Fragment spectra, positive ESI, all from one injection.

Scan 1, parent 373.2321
86.0965 100 C5H12N+
84.0809 88 C5H10N+
140.0680 75
355.2221 55 C18H31N2O5+
215.1391 30 C10H19N2O3+
82.0653 26 C5H8N+
243.1336 26 C11H19N2O4+
72.0811 26 C4H10N+
309.2149 20
130.0862 19 C6H12NO2+
70.0654 19 C4H8N+
373.2335 15 C18H33N2O6+ precursor
132.1018 13 C6H14NO2+
356.2285 11 C18H32N2O5+•
291.2050 10 C17H27N2O2+
102.0549 10 C4H8NO2+
147.1129 10 C6H15N2O2+
120.0807 9 C8H10N+
-> Best ion formula, uncertain: C18H33N2O6+. Retention 2.4 min.

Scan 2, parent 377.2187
377.2171 100 C19H29N4O4+ precursor
289.2023 86 C16H25N4O+
70.0654 39 C4H8N+
86.0965 38 C5H12N+
274.1905 30 C16H24N3O+
116.0707 27 C5H10NO2+
120.0806 25 C8H10N+
331.2124 24 C18H27N4O2+
335.2065 24 C17H27N4O3+
290.2063 17
84.0808 16 C5H10N+
110.0710 13 C5H8N3+
211.1323 9 C12H19O3+
332.2145 9
107.0851 9 C8H11+
71.0494 8 C4H7O+
72.0809 8 C4H10N+
130.0859 8 C6H12NO2+
-> Best ion formula, uncertain: C19H29N4O4+. This ion alone may not settle the call. Retention 2.4 min.

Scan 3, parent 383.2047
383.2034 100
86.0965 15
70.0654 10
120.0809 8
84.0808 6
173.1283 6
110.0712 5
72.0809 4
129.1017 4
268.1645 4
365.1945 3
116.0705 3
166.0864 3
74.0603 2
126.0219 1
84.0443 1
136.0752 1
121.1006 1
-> Neutral losses: H2O to 365.1945. By mass alone: 121.1006 C9H13+, 120.0809 C8H10N+, 116.0705 C5H10NO2+, 86.0965 C5H12N+, 84.0808 C5H10N+, 84.0443 C4H6NO+, 74.0603 C3H8NO+, 72.0809 C4H10N+, 70.0654 C4H8N+. Possible markers: 120.0809 (phenylalanine immonium), 86.0965 (leucine or isoleucine immonium), 84.0808 (lysine or pipecolate immonium). Ranked ion formulas (unconfirmed): C14H32N4O6P+ (score 0.24, explains 97%). Retention 2.4 min.

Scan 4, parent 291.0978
245.0919 100 C13H13N2O3+
130.0651 90 C9H8N+
159.0917 80 C10H11N2+
227.0815 78 C13H11N2O2+
188.0704 46 C11H10NO2+
185.0705 33 C11H9N2O+
184.0752 25 C12H10NO+
246.0949 22
122.0270 22
170.0599 21 C11H8NO+
201.1025 20 C12H13N2O+
70.0654 19 C4H8N+
146.0603 13 C9H8NO+
135.0803 12 C9H11O+
273.0872 12 C14H13N2O4+
228.0856 12
86.0965 12
99.0805 11 C6H11O+
-> Tentatively Malonyltryptophan, O=C(O)CC(=O)NC(Cc1c[nH]c2ccccc12)C(=O)O (C14H14N2O5, [M+H]+). Retention 2.4 min.
Possible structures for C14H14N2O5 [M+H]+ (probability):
- Malonyltryptophan, O=C(O)CC(=O)NC(Cc1c[nH]c2ccccc12)C(=O)O: 0.58
- something else: 0.42

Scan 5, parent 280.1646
235.1076 100 C12H15N2O3+
245.1380 31
204.0438 24
217.0977 17 C12H13N2O2+
236.1116 14
234.1236 12 C12H16N3O2+
191.0815 12 C10H11N2O2+
124.0866 11 C6H10N3+
156.0111 10
227.1276 8
121.1008 7 C9H13+
108.0444 7 C6H6NO+
180.1015 6 C10H14NO2+
72.0809 6 C4H10N+
120.0807 6 C8H10N+
163.1114 5 C11H15O+
84.0808 5 C5H10N+
139.1116 5 C9H15O+
-> Best ion formula, uncertain: C14H22N3O3+. Retention 2.4 min.

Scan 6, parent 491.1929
257.0892 100
86.0965 83 C5H12N+
70.0654 68 C4H8N+
72.0810 34 C4H10N+
203.1208 29
243.1335 24 C11H19N2O4+
263.1398 22
229.1539 20 C11H21N2O3+
84.0807 17 C5H10N+
136.0755 17 C8H10NO+
201.1231 17 C9H17N2O3+
148.0608 16 C5H10NO4+
120.0811 15 C8H10N+
104.0529 14
229.1192 13
258.0928 13
130.0499 12 C5H8NO3+
102.0547 12 C4H8NO2+
-> Best ion formula, uncertain: C24H28N4NaO6+. Retention 2.4 min.

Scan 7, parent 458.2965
86.0965 100 C5H12N+
70.0654 53 C4H8N+
72.0810 43 C4H10N+
229.1548 30 C11H21N2O3+
214.1186 24 C9H16N3O3+
143.1179 21 C7H15N2O+
299.2065 21 C14H27N4O3+
118.0860 15 C5H12NO2+
186.1234 15 C8H16N3O2+
84.0807 11 C5H10N+
185.1650 9 C10H21N2O+
327.2029 8 C15H27N4O4+
157.0974 8 C7H13N2O2+
201.1235 8 C9H17N2O3+
129.1019 8 C6H13N2O+
120.0807 7 C8H10N+
200.1396 6 C9H18N3O2+
228.1335 6 C10H18N3O3+
-> Ion C21H40N5O6+, likely [M+H]+ of C21H39N5O6; structure open. Retention 2.4 min.

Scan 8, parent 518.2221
518.2239 100 C22H33N5NaO8+ precursor
86.0965 65 C5H12N+
70.0654 48 C4H8N+
72.0809 21 C4H10N+
205.0467 17
120.0806 15 C8H10N+
84.0808 13 C5H10N+
129.1023 12 C6H13N2O+
130.0973 10 C5H12N3O+
140.0687 10 C5H11NNaO2+
257.0893 5
149.0595 4 C9H9O2+
116.0705 4 C5H10NO2+
159.0918 4 C10H11N2+
136.0753 4 C8H10NO+
110.0710 4 C5H8N3+
197.1292 3
74.0601 3 C3H8NO+
-> Best ion formula, uncertain: C22H33N5NaO8+. This ion alone may not settle the call. Retention 2.4 min.

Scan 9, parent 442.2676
206.1175 100 C12H16NO2+
442.2700 72 C25H36N3O4+ precursor
70.0654 69 C4H8N+
229.1545 49 C11H21N2O3+
86.0965 35 C5H12N+
72.0810 19 C4H10N+
215.1391 18 C10H19N2O3+
149.0596 14 C9H9O2+
220.1330 14 C13H18NO2+
207.1207 14
107.0492 13 C7H7O+
425.2431 12 C25H33N2O4+
84.0808 12 C5H10N+
243.1706 7 C12H23N2O3+
187.1442 6 C9H19N2O2+
120.0806 5 C8H10N+
177.0547 4 C10H9O3+
230.1582 4
-> The ion is C25H36N3O4+. A better scan would help confirm this. Retention 2.5 min.

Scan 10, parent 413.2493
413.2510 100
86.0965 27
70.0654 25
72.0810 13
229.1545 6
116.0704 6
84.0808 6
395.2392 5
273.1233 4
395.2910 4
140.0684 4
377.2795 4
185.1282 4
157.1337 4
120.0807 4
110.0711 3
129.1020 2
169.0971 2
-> Neutral losses: H2O to 395.2392. By mass alone: 120.0807 C8H10N+, 116.0704 C5H10NO2+, 86.0965 C5H12N+, 84.0808 C5H10N+, 72.0810 C4H10N+, 70.0654 C4H8N+. Possible markers: 86.0965 (leucine or isoleucine immonium), 84.0808 (lysine or pipecolate immonium), 70.0654 (proline immonium). Retention 2.5 min.

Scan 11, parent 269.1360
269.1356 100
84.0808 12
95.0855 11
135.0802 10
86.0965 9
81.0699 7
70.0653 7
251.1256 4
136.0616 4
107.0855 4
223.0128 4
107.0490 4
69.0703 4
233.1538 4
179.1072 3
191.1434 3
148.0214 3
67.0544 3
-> Neutral losses: H2O to 251.1256. By mass alone: 107.0855 C8H11+, 95.0855 C7H11+, 86.0965 C5H12N+, 84.0808 C5H10N+, 81.0699 C6H9+, 70.0653 C4H8N+, 69.0703 C5H9+, 67.0544 C5H7+. Possible markers: 86.0965 (leucine or isoleucine immonium), 84.0808 (lysine or pipecolate immonium), 70.0653 (proline immonium). Retention 2.5 min.

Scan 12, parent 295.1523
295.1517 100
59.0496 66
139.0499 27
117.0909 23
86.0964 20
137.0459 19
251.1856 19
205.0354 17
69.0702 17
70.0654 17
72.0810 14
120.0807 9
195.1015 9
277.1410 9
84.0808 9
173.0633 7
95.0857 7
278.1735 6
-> Neutral losses: H2O to 277.1410. By mass alone: 120.0807 C8H10N+, 95.0857 C7H11+, 86.0964 C5H12N+, 84.0808 C5H10N+, 72.0810 C4H10N+, 70.0654 C4H8N+, 69.0702 C5H9+, 59.0496 C3H7O+. Possible markers: 86.0964 (leucine or isoleucine immonium), 70.0654 (proline immonium). Retention 2.5 min.

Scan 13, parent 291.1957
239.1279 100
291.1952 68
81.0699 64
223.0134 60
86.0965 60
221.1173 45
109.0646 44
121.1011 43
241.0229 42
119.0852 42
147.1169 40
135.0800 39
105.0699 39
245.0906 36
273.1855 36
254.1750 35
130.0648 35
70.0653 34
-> Neutral losses: H2O to 273.1855. By mass alone: 147.1169 C11H15+, 121.1011 C9H13+, 119.0852 C9H11+, 105.0699 C8H9+, 86.0965 C5H12N+, 81.0699 C6H9+, 70.0653 C4H8N+. Possible markers: 86.0965 (leucine or isoleucine immonium), 70.0653 (proline immonium). Retention 2.5 min.

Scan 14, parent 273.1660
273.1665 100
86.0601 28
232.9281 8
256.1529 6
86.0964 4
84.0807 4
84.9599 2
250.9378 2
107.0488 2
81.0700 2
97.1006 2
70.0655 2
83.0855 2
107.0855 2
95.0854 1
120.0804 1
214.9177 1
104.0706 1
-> By mass alone: 107.0855 C8H11+, 97.1006 C7H13+, 95.0854 C7H11+, 83.0855 C6H11+, 81.0700 C6H9+, 70.0655 C4H8N+. Retention 2.5 min.

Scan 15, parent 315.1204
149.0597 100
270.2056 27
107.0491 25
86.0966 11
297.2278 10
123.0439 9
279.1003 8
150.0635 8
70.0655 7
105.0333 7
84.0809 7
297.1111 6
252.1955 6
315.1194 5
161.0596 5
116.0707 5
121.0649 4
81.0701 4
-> By mass alone: 86.0966 C5H12N+, 84.0809 C5H10N+, 70.0655 C4H8N+. Retention 2.5 min.

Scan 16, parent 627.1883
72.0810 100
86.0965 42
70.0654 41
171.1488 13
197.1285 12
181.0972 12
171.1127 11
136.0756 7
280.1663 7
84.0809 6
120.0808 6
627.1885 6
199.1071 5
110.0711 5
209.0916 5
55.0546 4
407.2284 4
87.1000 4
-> By mass alone: 120.0808 C8H10N+, 86.0965 C5H12N+, 84.0809 C5H10N+, 72.0810 C4H10N+, 70.0654 C4H8N+. Possible markers: 86.0965 (leucine or isoleucine immonium), 70.0654 (proline immonium). Ranked ion formulas (unconfirmed): C23H35N2O18+ (score 0.14, explains 94%). Retention 2.5 min.

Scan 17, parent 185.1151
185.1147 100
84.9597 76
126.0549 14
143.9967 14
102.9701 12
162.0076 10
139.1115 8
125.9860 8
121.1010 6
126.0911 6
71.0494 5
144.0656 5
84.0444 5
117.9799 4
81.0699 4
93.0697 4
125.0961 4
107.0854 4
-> Unassigned. Retention 2.5 min.

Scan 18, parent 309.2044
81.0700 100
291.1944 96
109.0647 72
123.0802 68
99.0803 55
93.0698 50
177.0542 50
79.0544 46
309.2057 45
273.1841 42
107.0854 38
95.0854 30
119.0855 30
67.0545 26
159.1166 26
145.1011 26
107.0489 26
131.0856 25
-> Neutral losses: H2O to 291.1944, 2 H2O to 273.1841. By mass alone: 159.1166 C12H15+, 145.1011 C11H13+, 131.0856 C10H11+, 119.0855 C9H11+, 107.0854 C8H11+, 95.0854 C7H11+, 93.0698 C7H9+, 81.0700 C6H9+, 79.0544 C6H7+, 67.0545 C5H7+. Retention 2.5 min.

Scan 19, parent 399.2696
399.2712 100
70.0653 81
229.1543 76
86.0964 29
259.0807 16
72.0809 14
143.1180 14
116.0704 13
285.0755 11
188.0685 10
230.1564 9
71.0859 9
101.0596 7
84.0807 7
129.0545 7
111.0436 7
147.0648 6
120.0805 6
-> By mass alone: 120.0805 C8H10N+, 116.0704 C5H10NO2+, 86.0964 C5H12N+, 84.0807 C5H10N+, 72.0809 C4H10N+, 71.0859 C5H11+, 70.0653 C4H8N+. Possible markers: 86.0964 (leucine or isoleucine immonium), 70.0653 (proline immonium). Retention 2.5 min.

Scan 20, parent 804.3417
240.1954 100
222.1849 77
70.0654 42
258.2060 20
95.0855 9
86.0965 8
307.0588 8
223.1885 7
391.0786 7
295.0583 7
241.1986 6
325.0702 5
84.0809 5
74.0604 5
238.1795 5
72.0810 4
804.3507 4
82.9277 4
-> By mass alone: 95.0855 C7H11+, 86.0965 C5H12N+, 84.0809 C5H10N+, 70.0654 C4H8N+. Possible markers: 70.0654 (proline immonium). Retention 2.5 min.

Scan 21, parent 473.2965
86.0965 100 C5H12N+
72.0810 40 C4H10N+
243.1336 38 C11H19N2O4+
215.1391 27 C10H19N2O3+
70.0654 21 C4H8N+
231.1701 20 C11H23N2O3+
114.1026 17 C5H12N3+
229.1184 10 C10H17N2O4+
131.1289 9 C5H15N4+
297.1115 8
102.0549 6 C4H8NO2+
247.1108 6 C18H15O+
201.1228 6 C9H17N2O3+
120.0808 6 C8H10N+
118.0862 6 C5H12NO2+
236.1281 6 C13H18NO3+
84.0807 6 C5H10N+
245.1852 5 C12H25N2O3+
-> Ion C22H41N4O7+, likely [M+H]+ of C22H40N4O7; structure open. Retention 2.5 min.

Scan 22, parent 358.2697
86.0964 100 C5H12N+
199.1802 44 C11H23N2O+
227.1751 13 C12H23N2O2+
87.0996 6
84.0808 6 C5H10N+
245.1863 4 C12H25N2O3+
200.1834 4
70.0654 4
126.0912 3
93.0698 3
132.1022 2
69.0701 2
228.1791 2
72.0811 2
-> Ion C18H36N3O4+, likely [M+H]+ of C18H35N3O4; structure open. Retention 2.5 min.
Possible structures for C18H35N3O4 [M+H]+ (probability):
- Leu-leu-leu, CC(C)CC(N)C(=O)NC(CC(C)C)C(=O)NC(CC(C)C)C(=O)O: 0.15
- Ile-Ile-Ile, CCC(C)C(N)C(=O)NC(C(=O)NC(C(=O)O)C(C)CC)C(C)CC: 0.04
- something else: 0.81

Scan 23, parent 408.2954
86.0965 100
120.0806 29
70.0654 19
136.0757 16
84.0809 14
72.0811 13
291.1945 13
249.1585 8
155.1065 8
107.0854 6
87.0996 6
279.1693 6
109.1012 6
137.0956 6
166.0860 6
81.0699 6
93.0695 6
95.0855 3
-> Ranked ion formulas (unconfirmed): C20H42NO7+ (score 0.60, explains 96%). Under C20H42NO7+: assigned ions: 291.1945 C18H27O3+, 166.0860 C9H12NO2+, 155.1065 C9H15O2+, 137.0956 C9H13O+, 109.1012 C8H13+, 107.0854 C8H11+, 93.0695 C7H9+, 81.0699 C6H9+. Retention 2.6 min.

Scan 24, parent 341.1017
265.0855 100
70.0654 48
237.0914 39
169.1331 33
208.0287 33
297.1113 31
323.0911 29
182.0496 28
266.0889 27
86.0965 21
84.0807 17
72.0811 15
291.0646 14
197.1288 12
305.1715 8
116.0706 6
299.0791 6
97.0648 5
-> Neutral losses: H2O to 323.0911, CO2 to 297.1113. By mass alone: 116.0706 C5H10NO2+, 86.0965 C5H12N+, 84.0807 C5H10N+, 72.0811 C4H10N+, 70.0654 C4H8N+. Possible markers: 86.0965 (leucine or isoleucine immonium), 84.0807 (lysine or pipecolate immonium), 70.0654 (proline immonium). Retention 2.6 min.

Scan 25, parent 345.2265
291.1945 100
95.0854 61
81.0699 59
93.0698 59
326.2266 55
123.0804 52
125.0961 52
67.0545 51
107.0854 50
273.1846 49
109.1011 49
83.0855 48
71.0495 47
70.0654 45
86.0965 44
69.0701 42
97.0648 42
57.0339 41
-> Neutral losses: 3 H2O to 291.1945. By mass alone: 109.1011 C8H13+, 107.0854 C8H11+, 95.0854 C7H11+, 93.0698 C7H9+, 86.0965 C5H12N+, 83.0855 C6H11+, 81.0699 C6H9+, 71.0495 C4H7O+, 70.0654 C4H8N+, 69.0701 C5H9+, 67.0545 C5H7+, 57.0339 C3H5O+. Possible markers: 86.0965 (leucine or isoleucine immonium), 70.0654 (proline immonium). Retention 2.6 min.

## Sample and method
Sample origin: Mus musculus
Mass spectrometer: Q Exactive
Sample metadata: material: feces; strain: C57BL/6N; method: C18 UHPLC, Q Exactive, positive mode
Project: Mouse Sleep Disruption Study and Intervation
